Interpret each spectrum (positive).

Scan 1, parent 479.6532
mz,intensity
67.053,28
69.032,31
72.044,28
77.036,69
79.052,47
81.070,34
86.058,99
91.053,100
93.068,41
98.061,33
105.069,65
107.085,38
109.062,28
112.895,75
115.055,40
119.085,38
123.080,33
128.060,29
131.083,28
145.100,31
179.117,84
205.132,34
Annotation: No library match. Formula: undetermined. Small ions: 123.080 C8H11O+, 115.055 C9H7+, 81.070 C6H9+, 72.044 C3H6NO+. RT = 336 s

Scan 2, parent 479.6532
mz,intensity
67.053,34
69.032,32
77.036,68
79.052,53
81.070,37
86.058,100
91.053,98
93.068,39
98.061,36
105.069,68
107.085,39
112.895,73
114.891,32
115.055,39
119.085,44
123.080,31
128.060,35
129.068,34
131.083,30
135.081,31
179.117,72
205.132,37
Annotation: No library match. Formula: undetermined. Small ions: 135.081 C9H11O+, 123.080 C8H11O+, 115.055 C9H7+, 81.070 C6H9+. RT = 336 s

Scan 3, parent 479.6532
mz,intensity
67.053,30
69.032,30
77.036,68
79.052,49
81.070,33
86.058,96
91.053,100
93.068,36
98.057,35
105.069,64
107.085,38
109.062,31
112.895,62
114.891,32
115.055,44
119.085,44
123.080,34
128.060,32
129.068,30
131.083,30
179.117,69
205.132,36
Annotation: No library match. Formula: undetermined. Small ions: 123.080 C8H11O+, 115.055 C9H7+, 81.070 C6H9+. RT = 337 s

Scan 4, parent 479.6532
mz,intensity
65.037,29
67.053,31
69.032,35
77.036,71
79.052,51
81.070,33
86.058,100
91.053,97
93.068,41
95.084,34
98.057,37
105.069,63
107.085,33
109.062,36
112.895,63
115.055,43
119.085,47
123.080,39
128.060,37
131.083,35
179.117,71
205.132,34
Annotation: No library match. Formula: undetermined. Small ions: 123.080 C8H11O+, 115.055 C9H7+, 81.070 C6H9+. RT = 337 s

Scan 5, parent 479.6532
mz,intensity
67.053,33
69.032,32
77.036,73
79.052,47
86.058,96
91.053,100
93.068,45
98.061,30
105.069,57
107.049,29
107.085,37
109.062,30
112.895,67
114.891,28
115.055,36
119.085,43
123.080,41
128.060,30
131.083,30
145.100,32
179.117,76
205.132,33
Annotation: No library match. Formula: undetermined. Small ions: 123.080 C8H11O+, 115.055 C9H7+, 107.049 C7H7O+. RT = 338 s

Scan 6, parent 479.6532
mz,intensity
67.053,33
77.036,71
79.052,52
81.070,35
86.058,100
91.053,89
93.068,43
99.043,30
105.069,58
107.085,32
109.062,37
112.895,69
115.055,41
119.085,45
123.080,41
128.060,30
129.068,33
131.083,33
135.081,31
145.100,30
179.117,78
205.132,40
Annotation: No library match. Formula: undetermined. Small ions: 135.081 C9H11O+, 123.080 C8H11O+, 115.055 C9H7+, 81.070 C6H9+. RT = 339 s

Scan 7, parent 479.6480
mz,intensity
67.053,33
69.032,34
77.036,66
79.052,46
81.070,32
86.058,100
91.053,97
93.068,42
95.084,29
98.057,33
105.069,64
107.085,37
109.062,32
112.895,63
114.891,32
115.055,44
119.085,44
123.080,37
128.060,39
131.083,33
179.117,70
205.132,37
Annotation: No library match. Formula: undetermined. Small ions: 123.080 C8H11O+, 115.055 C9H7+, 81.070 C6H9+. RT = 339 s

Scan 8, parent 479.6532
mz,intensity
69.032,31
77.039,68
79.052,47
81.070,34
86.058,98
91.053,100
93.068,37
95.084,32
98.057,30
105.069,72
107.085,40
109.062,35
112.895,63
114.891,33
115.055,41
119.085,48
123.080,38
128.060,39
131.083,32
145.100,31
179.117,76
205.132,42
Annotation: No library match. Formula: undetermined. Small ions: 123.080 C8H11O+, 115.055 C9H7+, 81.070 C6H9+, 77.039 C6H5+. RT = 340 s

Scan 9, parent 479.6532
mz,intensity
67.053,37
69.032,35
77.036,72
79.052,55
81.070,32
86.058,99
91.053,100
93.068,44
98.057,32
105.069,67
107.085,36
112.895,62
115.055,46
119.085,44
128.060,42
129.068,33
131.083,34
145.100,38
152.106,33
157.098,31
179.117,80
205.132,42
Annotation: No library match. Formula: undetermined. Small ions: 115.055 C9H7+, 81.070 C6H9+. RT = 340 s

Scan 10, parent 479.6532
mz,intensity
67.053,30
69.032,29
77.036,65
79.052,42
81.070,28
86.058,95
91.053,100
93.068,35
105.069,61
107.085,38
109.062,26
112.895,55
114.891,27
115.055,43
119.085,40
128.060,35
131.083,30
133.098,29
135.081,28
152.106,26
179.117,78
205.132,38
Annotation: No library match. Formula: undetermined. Small ions: 135.081 C9H11O+, 115.055 C9H7+, 81.070 C6H9+. RT = 341 s

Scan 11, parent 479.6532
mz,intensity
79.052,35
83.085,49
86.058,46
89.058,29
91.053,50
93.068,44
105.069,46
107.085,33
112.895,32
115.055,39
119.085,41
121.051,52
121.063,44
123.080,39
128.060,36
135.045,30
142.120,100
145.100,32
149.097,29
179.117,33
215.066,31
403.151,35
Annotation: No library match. Formula: undetermined. Small ions: 123.080 C8H11O+, 121.051 C5H5N4+, 115.055 C9H7+. RT = 341 s

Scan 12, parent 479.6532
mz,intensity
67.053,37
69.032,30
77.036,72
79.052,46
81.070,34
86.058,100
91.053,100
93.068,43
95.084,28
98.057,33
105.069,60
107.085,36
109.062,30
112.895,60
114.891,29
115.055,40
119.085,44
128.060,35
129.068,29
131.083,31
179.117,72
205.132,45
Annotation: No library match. Formula: undetermined. Small ions: 115.055 C9H7+, 81.070 C6H9+. RT = 341 s

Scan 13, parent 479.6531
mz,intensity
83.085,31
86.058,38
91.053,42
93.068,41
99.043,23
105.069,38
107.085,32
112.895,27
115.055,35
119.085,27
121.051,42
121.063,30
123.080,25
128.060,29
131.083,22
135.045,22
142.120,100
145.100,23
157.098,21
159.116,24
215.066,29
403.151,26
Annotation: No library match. Formula: undetermined. Small ions: 123.080 C8H11O+, 121.051 C5H5N4+, 115.055 C9H7+. RT = 341 s

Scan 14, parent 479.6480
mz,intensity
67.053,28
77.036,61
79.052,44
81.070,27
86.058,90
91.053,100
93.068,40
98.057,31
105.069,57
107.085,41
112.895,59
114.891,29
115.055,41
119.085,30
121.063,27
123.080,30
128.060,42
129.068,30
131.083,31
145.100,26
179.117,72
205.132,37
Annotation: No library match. Formula: undetermined. Small ions: 123.080 C8H11O+, 115.055 C9H7+, 81.070 C6H9+. RT = 342 s

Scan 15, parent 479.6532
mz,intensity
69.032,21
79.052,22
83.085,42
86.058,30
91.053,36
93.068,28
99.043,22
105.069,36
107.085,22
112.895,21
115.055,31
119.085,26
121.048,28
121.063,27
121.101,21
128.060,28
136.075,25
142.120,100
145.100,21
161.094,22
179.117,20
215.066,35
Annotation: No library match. Formula: undetermined. Small ions: 136.075 C8H10NO+, 115.055 C9H7+. Commonly read as 136.075 (tyrosine immonium), though other structures fit. RT = 342 s

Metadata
Species named by the depositors: Water
Sample: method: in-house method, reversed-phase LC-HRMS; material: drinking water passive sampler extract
Tags: Network
